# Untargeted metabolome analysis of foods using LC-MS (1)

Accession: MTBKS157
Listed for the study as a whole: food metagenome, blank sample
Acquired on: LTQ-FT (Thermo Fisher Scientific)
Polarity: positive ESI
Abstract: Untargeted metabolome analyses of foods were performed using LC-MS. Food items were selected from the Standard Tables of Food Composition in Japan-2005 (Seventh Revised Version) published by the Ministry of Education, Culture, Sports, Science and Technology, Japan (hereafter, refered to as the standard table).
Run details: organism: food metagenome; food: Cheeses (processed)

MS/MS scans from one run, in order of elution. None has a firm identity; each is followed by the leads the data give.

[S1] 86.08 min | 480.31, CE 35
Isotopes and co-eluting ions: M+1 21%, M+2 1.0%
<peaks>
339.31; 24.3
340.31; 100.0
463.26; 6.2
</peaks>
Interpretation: Best ion formula, uncertain: C23H47NO7P+. A better scan would help confirm this.

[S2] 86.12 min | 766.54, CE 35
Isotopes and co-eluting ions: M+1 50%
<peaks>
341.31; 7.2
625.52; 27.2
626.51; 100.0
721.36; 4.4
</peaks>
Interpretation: Tentatively the lipid PE 38:5 (C43H76NO8P, [M+H]+). Confidence 0.53.

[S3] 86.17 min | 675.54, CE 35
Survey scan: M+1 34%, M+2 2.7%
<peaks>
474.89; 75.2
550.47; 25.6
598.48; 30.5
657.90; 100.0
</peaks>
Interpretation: Likely inorganic or metal-containing ion. Confidence 0.65.
